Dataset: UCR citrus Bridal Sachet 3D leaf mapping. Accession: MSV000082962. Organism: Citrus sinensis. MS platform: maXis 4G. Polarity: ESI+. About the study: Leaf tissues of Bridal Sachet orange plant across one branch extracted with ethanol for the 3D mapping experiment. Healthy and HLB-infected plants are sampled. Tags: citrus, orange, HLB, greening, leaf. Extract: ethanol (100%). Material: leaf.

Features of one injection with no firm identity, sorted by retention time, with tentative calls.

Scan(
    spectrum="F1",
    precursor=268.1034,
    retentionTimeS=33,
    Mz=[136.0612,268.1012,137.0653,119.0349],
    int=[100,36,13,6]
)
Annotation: [M+H]+ of C10H13N5O4, probably Adenosine, Nc1ncnc2c1ncn2C1OC(CO)C(O)C1O.
Chance of each structure for C10H13N5O4 [M+H]+: Adenosine, Nc1ncnc2c1ncn2C1OC(CO)C(O)C1O: 73%; something else: 27%
Peak formulas, by exact mass: 268.1012 precursor; 136.0612 C5H6N5+ protonated adenine

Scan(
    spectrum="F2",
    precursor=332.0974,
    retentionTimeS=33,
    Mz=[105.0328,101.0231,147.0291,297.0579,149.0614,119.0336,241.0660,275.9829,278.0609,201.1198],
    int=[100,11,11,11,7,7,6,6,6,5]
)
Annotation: C13H18NO9+; most likely C13H14O9 as [M+NH4]+. No structure assigned. A better scan would help confirm this.
Chance of each structure for C13H14O9 [M+NH4]+: 2-benzoyloxy-3,4,5-trihydroxyhexanedioic acid, O=C(OC(C(=O)O)C(O)C(O)C(O)C(=O)O)c1ccccc1: 45%; O=C(OC(C(O)C(=O)O)C(O)C(O)C(=O)O)c1ccccc1 (in silico): 4%; something else: 51%
Peak formulas, by exact mass: 297.0579 C13H13O8+ (H2O + NH3 lost); 147.0291 C5H7O5+; 119.0336 C4H7O4+; 105.0328 C7H5O+; 101.0231 C4H5O3+

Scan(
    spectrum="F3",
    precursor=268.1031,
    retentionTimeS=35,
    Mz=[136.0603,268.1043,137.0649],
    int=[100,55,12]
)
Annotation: [M+H]+ of C10H13N5O4, probably Adenosine, Nc1ncnc2c1ncn2C1OC(CO)C(O)C1O. Class: Purine nucleosides.
Chance of each structure for C10H13N5O4 [M+H]+: Adenosine, Nc1ncnc2c1ncn2C1OC(CO)C(O)C1O: 89%; something else: 11%

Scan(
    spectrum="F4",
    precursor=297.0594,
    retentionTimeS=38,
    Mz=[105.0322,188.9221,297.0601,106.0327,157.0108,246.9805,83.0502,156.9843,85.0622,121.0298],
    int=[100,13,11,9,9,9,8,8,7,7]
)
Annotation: C13H13O8+; most likely C13H12O8 as [M+H]+. No structure assigned. A better scan would help confirm this.
Chance of each structure for C13H12O8 [M+H]+: 2-(2-benzoyloxy-2-oxoethyl)-2-hydroxybutanedioic acid, O=C(O)CC(O)(CC(=O)OC(=O)c1ccccc1)C(=O)O: 8%; 2-benzoyloxypropane-1,2,3-tricarboxylic acid, O=C(O)CC(CC(=O)O)(OC(=O)c1ccccc1)C(=O)O: 5%; something else: 87%
Peak formulas, by exact mass: 297.0601 precursor; 105.0322 C7H5O+; 83.0502 C5H7O+

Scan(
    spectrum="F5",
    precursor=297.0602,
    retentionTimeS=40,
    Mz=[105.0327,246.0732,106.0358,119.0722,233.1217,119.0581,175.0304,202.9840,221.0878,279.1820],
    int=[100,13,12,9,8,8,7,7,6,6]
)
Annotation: C13H13O8+; most likely C13H12O8 as [M+H]+. No structure assigned. A better scan would help confirm this.
Chance of each structure for C13H12O8 [M+H]+: 2-(2-benzoyloxy-2-oxoethyl)-2-hydroxybutanedioic acid, O=C(O)CC(O)(CC(=O)OC(=O)c1ccccc1)C(=O)O: 8%; 2-benzoyloxypropane-1,2,3-tricarboxylic acid, O=C(O)CC(CC(=O)O)(OC(=O)c1ccccc1)C(=O)O: 5%; something else: 87%
Peak formulas, by exact mass: 105.0327 C7H5O+

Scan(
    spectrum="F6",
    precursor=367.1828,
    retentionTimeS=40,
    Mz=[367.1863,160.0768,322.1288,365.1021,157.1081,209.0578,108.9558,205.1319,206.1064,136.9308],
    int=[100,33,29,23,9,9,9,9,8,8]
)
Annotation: Composition C18H27N2O6+; not identified further. A better scan would help confirm this.

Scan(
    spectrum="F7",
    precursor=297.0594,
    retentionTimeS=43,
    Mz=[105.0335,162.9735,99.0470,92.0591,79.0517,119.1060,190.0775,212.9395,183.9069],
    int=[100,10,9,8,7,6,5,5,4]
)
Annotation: C13H13O8+; most likely C13H12O8 as [M+H]+. No structure assigned. A better scan would help confirm this.
Chance of each structure for C13H12O8 [M+H]+: 2-(2-benzoyloxy-2-oxoethyl)-2-hydroxybutanedioic acid, O=C(O)CC(O)(CC(=O)OC(=O)c1ccccc1)C(=O)O: 8%; 2-benzoyloxypropane-1,2,3-tricarboxylic acid, O=C(O)CC(CC(=O)O)(OC(=O)c1ccccc1)C(=O)O: 5%; something else: 87%
Peak formulas, by exact mass: 105.0335 C7H5O+

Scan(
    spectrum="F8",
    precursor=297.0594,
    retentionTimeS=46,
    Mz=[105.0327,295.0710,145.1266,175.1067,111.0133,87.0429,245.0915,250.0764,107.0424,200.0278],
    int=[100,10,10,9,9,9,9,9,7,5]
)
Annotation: C13H13O8+; most likely C13H12O8 as [M+H]+. No structure assigned. A better scan would help confirm this.
Chance of each structure for C13H12O8 [M+H]+: 2-(2-benzoyloxy-2-oxoethyl)-2-hydroxybutanedioic acid, O=C(O)CC(O)(CC(=O)OC(=O)c1ccccc1)C(=O)O: 8%; 2-benzoyloxypropane-1,2,3-tricarboxylic acid, O=C(O)CC(CC(=O)O)(OC(=O)c1ccccc1)C(=O)O: 5%; something else: 87%
Peak formulas, by exact mass: 105.0327 C7H5O+; 87.0429 C4H7O2+

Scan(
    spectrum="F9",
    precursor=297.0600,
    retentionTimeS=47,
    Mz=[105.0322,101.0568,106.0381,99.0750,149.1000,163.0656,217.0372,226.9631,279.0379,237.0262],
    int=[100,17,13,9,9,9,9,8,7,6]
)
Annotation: C13H13O8+; most likely C13H12O8 as [M+H]+. No structure assigned. A better scan would help confirm this.
Chance of each structure for C13H12O8 [M+H]+: 2-(2-benzoyloxy-2-oxoethyl)-2-hydroxybutanedioic acid, O=C(O)CC(O)(CC(=O)OC(=O)c1ccccc1)C(=O)O: 8%; 2-benzoyloxypropane-1,2,3-tricarboxylic acid, O=C(O)CC(CC(=O)O)(OC(=O)c1ccccc1)C(=O)O: 5%; something else: 87%
Peak formulas, by exact mass: 105.0322 C7H5O+

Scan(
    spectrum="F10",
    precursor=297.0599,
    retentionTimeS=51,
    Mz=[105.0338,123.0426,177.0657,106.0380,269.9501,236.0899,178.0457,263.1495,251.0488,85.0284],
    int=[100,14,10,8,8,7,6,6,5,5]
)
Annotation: C13H13O8+; most likely C13H12O8 as [M+H]+. No structure assigned. A better scan would help confirm this.
Chance of each structure for C13H12O8 [M+H]+: 2-(2-benzoyloxy-2-oxoethyl)-2-hydroxybutanedioic acid, O=C(O)CC(O)(CC(=O)OC(=O)c1ccccc1)C(=O)O: 8%; 2-benzoyloxypropane-1,2,3-tricarboxylic acid, O=C(O)CC(CC(=O)O)(OC(=O)c1ccccc1)C(=O)O: 5%; something else: 87%
Peak formulas, by exact mass: 123.0426 C7H7O2+; 105.0338 C7H5O+; 85.0284 C4H5O2+

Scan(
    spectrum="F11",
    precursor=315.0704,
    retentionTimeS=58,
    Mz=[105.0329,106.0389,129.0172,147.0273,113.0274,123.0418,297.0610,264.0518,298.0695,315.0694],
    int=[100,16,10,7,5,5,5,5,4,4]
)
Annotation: Tentative composition C13H15O9+. A better scan would help confirm this.
Peak formulas, by exact mass: 315.0694 precursor; 297.0610 C13H13O8+ (H2O lost); 147.0273 C5H7O5+; 129.0172 C5H5O4+; 105.0329 C7H5O+

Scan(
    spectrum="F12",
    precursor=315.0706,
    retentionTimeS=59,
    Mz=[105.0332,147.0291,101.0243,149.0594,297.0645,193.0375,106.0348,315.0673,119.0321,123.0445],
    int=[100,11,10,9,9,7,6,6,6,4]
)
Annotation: [M+H]+ of C13H14O9; best candidate, uncertain: 2-benzoyloxy-3,4,5-trihydroxyhexanedioic acid, O=C(OC(C(=O)O)C(O)C(O)C(O)C(=O)O)c1ccccc1.
Chance of each structure for C13H14O9 [M+H]+: 2-benzoyloxy-3,4,5-trihydroxyhexanedioic acid, O=C(OC(C(=O)O)C(O)C(O)C(O)C(=O)O)c1ccccc1: 61%; something else: 39%
Peak formulas, by exact mass: 315.0673 precursor; 149.0594 C9H9O2+; 147.0291 C5H7O5+; 123.0445 C7H7O2+; 119.0321 C4H7O4+; 105.0332 C7H5O+; 101.0243 C4H5O3+

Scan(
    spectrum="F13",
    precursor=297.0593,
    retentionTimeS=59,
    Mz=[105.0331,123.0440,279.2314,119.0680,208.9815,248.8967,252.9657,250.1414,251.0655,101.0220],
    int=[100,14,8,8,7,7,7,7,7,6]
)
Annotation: C13H13O8+; most likely C13H12O8 as [M+H]+. No structure assigned. A better scan would help confirm this.
Chance of each structure for C13H12O8 [M+H]+: 2-(2-benzoyloxy-2-oxoethyl)-2-hydroxybutanedioic acid, O=C(O)CC(O)(CC(=O)OC(=O)c1ccccc1)C(=O)O: 8%; 2-benzoyloxypropane-1,2,3-tricarboxylic acid, O=C(O)CC(CC(=O)O)(OC(=O)c1ccccc1)C(=O)O: 5%; something else: 87%
Peak formulas, by exact mass: 123.0440 C7H7O2+; 105.0331 C7H5O+; 101.0220 C4H5O3+

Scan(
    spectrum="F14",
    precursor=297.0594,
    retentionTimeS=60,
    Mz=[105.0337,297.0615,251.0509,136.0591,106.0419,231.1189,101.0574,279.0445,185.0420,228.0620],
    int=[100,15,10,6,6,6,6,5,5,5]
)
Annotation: C13H13O8+; most likely C13H12O8 as [M+H]+. No structure assigned. A better scan would help confirm this.
Chance of each structure for C13H12O8 [M+H]+: 2-(2-benzoyloxy-2-oxoethyl)-2-hydroxybutanedioic acid, O=C(O)CC(O)(CC(=O)OC(=O)c1ccccc1)C(=O)O: 8%; 2-benzoyloxypropane-1,2,3-tricarboxylic acid, O=C(O)CC(CC(=O)O)(OC(=O)c1ccccc1)C(=O)O: 5%; something else: 87%
Peak formulas, by exact mass: 297.0615 precursor; 185.0420 C8H9O5+; 105.0337 C7H5O+

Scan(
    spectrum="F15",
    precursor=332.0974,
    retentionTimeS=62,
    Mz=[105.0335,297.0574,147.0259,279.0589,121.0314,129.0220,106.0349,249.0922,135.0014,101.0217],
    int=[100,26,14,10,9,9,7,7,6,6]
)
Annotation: C13H18NO9+; most likely C13H14O9 as [M+NH4]+. No structure assigned. A better scan would help confirm this.
Chance of each structure for C13H14O9 [M+NH4]+: 2-benzoyloxy-3,4,5-trihydroxyhexanedioic acid, O=C(OC(C(=O)O)C(O)C(O)C(O)C(=O)O)c1ccccc1: 45%; O=C(OC(C(O)C(=O)O)C(O)C(O)C(=O)O)c1ccccc1 (in silico): 4%; something else: 51%
Peak formulas, by exact mass: 297.0574 C13H13O8+ (H2O + NH3 lost); 105.0335 C7H5O+; 101.0217 C4H5O3+

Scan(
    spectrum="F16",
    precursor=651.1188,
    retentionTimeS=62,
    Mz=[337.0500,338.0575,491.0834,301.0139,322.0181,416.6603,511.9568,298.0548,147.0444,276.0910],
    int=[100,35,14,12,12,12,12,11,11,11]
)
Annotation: Tentative composition C26H28NaO18+.
Chance of each structure for C26H28O18 [M+Na]+: O=C(OCC1OC(OC(=O)c2ccc(OC3OC(C(=O)O)C(O)C(O)C3O)cc2)C(O)C(O)C1O)c1cc(O)c(O)c(O)c1 (in silico): 14%; something else: 86%
Peak formulas, by exact mass: 147.0444 C9H7O2+

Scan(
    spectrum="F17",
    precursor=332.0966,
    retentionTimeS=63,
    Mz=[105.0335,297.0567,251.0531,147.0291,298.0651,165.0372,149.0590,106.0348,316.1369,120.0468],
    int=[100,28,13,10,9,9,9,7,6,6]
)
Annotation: C13H18NO9+; most likely C13H14O9 as [M+NH4]+. No structure assigned. A better scan would help confirm this.
Chance of each structure for C13H14O9 [M+NH4]+: 2-benzoyloxy-3,4,5-trihydroxyhexanedioic acid, O=C(OC(C(=O)O)C(O)C(O)C(O)C(=O)O)c1ccccc1: 45%; O=C(OC(C(O)C(=O)O)C(O)C(O)C(=O)O)c1ccccc1 (in silico): 4%; something else: 51%
Peak formulas, by exact mass: 297.0567 C13H13O8+ (H2O + NH3 lost); 251.0531 C12H11O6+ (CH7NO3 lost); 165.0372 C5H9O6+; 149.0590 C9H9O2+; 147.0291 C5H7O5+; 105.0335 C7H5O+

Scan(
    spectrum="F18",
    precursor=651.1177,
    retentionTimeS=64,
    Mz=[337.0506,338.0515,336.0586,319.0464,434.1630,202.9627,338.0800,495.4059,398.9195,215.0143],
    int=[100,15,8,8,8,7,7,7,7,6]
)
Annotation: Tentative composition C26H28NaO18+. A better scan would help confirm this.
Peak formulas, by exact mass: 319.0464 C15H11O8+; 215.0143 C6H8NaO7+

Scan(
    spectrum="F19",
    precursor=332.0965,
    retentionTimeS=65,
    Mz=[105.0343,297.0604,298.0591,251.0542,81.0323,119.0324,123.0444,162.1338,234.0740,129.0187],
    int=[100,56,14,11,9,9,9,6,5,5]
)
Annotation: [M+NH4]+ of C13H14O9; best candidate, uncertain: 2-benzoyloxy-3,4,5-trihydroxyhexanedioic acid, O=C(OC(C(=O)O)C(O)C(O)C(O)C(=O)O)c1ccccc1.
Chance of each structure for C13H14O9 [M+NH4]+: 2-benzoyloxy-3,4,5-trihydroxyhexanedioic acid, O=C(OC(C(=O)O)C(O)C(O)C(O)C(=O)O)c1ccccc1: 53%; something else: 47%
Peak formulas, by exact mass: 297.0604 C13H13O8+ (H2O + NH3 lost); 251.0542 C12H11O6+ (CH7NO3 lost); 234.0740 C12H12NO4+ (CH6O5 lost); 129.0187 C5H5O4+; 123.0444 C7H7O2+; 119.0324 C4H7O4+; 105.0343 C7H5O+; 81.0323 C5H5O+

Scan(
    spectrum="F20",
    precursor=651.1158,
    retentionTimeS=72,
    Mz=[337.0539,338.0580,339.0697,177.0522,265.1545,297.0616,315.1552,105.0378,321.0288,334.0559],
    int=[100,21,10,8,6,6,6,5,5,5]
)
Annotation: Tentative composition C26H28NaO18+.
Peak formulas, by exact mass: 297.0616 C13H13O8+; 265.1545 C17H22NaO+; 177.0522 C8H10NaO3+

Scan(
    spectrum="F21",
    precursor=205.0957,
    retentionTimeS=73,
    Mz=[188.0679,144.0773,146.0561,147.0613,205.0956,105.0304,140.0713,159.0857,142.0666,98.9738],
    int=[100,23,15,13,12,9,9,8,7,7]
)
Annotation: Composition C11H13N2O2+; not identified further. A better scan would help confirm this.

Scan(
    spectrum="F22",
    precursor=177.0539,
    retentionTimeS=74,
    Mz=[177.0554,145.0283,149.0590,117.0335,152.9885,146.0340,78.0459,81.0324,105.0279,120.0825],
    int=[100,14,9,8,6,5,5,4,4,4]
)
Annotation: Losses from the precursor: CO to 149.0590, CH4O to 145.0283, C2H4O2 to 117.0335. Candidate ion formulas, none certain: C10H9O3+ (41% of fragment height). If C10H9O3+: fragments: 149.0590 C9H9O2+, 145.0283 C9H5O2+, 117.0335 C8H5O+, 81.0324 C5H5O+. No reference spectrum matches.

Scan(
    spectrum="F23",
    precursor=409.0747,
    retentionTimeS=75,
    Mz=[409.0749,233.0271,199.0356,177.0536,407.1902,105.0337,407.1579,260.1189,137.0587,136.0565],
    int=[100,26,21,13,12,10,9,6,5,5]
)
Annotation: [M+Na]+ of C16H18O11, probably O-Feruloylgalactaric acid, COc1cc(C=CC(=O)OC(C(=O)O)C(O)C(O)C(O)C(=O)O)ccc1O. Class: Organooxygen compounds. A better scan would help confirm this.
Chance of each structure for C16H18O11 [M+Na]+: O-Feruloylgalactaric acid, COc1cc(C=CC(=O)OC(C(=O)O)C(O)C(O)C(O)C(=O)O)ccc1O: 80%; something else: 20%
Peak formulas, by exact mass: 409.0749 precursor; 199.0356 C10H8NaO3+; 177.0536 C10H9O3+ feruloyl acylium; 137.0587 C8H9O2+; 105.0337 C7H5O+

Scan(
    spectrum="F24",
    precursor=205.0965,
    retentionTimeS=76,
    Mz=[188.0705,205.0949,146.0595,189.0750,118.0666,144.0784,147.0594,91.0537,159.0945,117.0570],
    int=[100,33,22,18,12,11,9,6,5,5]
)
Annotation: [M+H]+ of C11H12N2O2, probably Tryptophan, NC(Cc1c[nH]c2ccccc12)C(=O)O. Class: Indoles and derivatives. A better scan would help confirm this.
Chance of each structure for C11H12N2O2 [M+H]+: Tryptophan, NC(Cc1c[nH]c2ccccc12)C(=O)O: 72%; something else: 28%
Peak formulas, by exact mass: 205.0949 precursor; 188.0705 C11H10NO2+ (NH3 lost); 146.0595 C9H8NO+ (C2H5NO lost); 91.0537 C7H7+

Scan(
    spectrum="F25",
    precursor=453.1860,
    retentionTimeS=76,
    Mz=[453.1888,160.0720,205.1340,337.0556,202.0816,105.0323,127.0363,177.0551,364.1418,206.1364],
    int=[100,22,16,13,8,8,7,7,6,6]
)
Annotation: C21H29N2O9+; most likely C21H28N2O9 as [M+H]+. No structure assigned. A better scan would help confirm this.
Chance of each structure for C21H28N2O9 [M+H]+: CN(C)CCc1c[nH]c2ccc(OC3OC(COC(=O)CC(=O)O)C(O)C(O)C3O)cc12 (in silico): 10%; CN(C)CCc1c[nH]c2cccc(OC3OC(COC(=O)CC(=O)O)C(O)C(O)C3O)c12 (in silico): 5%; something else: 85%
Peak formulas, by exact mass: 453.1888 precursor; 337.0556 C15H13O9+; 205.1340 C12H17N2O+; 177.0551 C10H9O3+; 105.0323 C7H5O+

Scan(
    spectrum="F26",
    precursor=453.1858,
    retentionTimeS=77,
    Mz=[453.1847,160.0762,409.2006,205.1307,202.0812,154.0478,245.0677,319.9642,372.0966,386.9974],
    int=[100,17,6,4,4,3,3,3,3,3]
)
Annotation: C21H29N2O9+; most likely C21H28N2O9 as [M+H]+. No structure assigned. A better scan would help confirm this.
Chance of each structure for C21H28N2O9 [M+H]+: CN(C)CCc1c[nH]c2ccc(OC3OC(COC(=O)CC(=O)O)C(O)C(O)C3O)cc12 (in silico): 10%; CN(C)CCc1c[nH]c2cccc(OC3OC(COC(=O)CC(=O)O)C(O)C(O)C3O)c12 (in silico): 5%; something else: 85%
Peak formulas, by exact mass: 453.1847 precursor; 160.0762 C10H10NO+; 154.0478 C7H8NO3+

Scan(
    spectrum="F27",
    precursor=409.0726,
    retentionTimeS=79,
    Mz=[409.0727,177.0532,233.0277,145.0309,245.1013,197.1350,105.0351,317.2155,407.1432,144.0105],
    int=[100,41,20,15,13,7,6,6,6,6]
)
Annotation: Composition C16H18NaO11+; not identified further. A better scan would help confirm this.

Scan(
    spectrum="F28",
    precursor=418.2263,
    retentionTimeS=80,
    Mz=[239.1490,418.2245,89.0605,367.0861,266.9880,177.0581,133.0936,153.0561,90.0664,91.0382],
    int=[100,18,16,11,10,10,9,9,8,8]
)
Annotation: C16H36NO11+; most likely C16H32O11 as [M+NH4]+. No structure assigned. A better scan would help confirm this.
Chance of each structure for C16H32O11 [M+NH4]+: OCCOCCOCCOCCOCCOC1OC(CO)C(O)C(O)C1O (in silico): 18%; something else: 82%
Peak formulas, by exact mass: 418.2245 precursor; 239.1490 C10H23O6+; 91.0382 C3H7O3+; 89.0605 C4H9O2+

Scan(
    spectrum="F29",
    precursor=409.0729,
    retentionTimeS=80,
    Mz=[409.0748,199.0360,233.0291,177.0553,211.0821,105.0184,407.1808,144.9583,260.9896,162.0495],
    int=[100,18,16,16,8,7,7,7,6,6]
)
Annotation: Tentative composition C16H18NaO11+. A better scan would help confirm this.

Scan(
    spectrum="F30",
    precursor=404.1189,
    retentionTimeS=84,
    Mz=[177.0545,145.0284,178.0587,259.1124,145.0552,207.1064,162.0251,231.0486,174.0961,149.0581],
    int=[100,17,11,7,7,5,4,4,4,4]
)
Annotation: [M+NH4]+ of C16H18O11, probably O-Feruloylgalactaric acid, COc1cc(C=CC(=O)OC(C(=O)O)C(O)C(O)C(O)C(=O)O)ccc1O.
Chance of each structure for C16H18O11 [M+NH4]+: O-Feruloylgalactaric acid, COc1cc(C=CC(=O)OC(C(=O)O)C(O)C(O)C(O)C(=O)O)ccc1O: 76%; something else: 24%
Peak formulas, by exact mass: 231.0486 C9H11O7+; 177.0545 C10H9O3+ feruloyl acylium; 149.0581 C9H9O2+; 145.0284 C9H5O2+

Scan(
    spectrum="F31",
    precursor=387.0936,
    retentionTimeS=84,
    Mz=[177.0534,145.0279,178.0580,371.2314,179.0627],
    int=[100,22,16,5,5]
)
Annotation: C16H19O11+; most likely C16H18O11 as [M+H]+. No structure assigned. A better scan would help confirm this.
Chance of each structure for C16H18O11 [M+H]+: O-Feruloylgalactaric acid, COc1cc(C=CC(=O)OC(C(=O)O)C(O)C(O)C(O)C(=O)O)ccc1O: 26%; something else: 74%
Peak formulas, by exact mass: 177.0534 C10H9O3+; 145.0279 C9H5O2+

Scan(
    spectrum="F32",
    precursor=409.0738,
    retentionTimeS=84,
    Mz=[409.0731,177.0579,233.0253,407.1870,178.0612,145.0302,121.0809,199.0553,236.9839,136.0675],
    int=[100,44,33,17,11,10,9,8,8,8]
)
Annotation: Composition C16H18NaO11+; not identified further. A better scan would help confirm this.

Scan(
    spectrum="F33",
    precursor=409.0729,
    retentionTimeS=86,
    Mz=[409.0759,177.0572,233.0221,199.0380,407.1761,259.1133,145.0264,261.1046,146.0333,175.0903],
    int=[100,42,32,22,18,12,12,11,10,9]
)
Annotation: Tentative composition C16H18NaO11+. A better scan would help confirm this.

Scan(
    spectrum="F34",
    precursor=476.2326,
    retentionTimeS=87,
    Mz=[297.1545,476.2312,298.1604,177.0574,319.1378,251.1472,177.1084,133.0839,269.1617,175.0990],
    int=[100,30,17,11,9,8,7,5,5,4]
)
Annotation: Tentative composition C18H38NO13+.
Chance of each structure for C18H34O13 [M+NH4]+: O=C(O)COCCOCCOCCOCCOCCOC1OC(CO)C(O)C(O)C1O (in silico): 12%; something else: 88%
Peak formulas, by exact mass: 476.2312 precursor; 297.1545 C12H25O8+; 251.1472 C11H23O6+; 133.0839 C6H13O3+
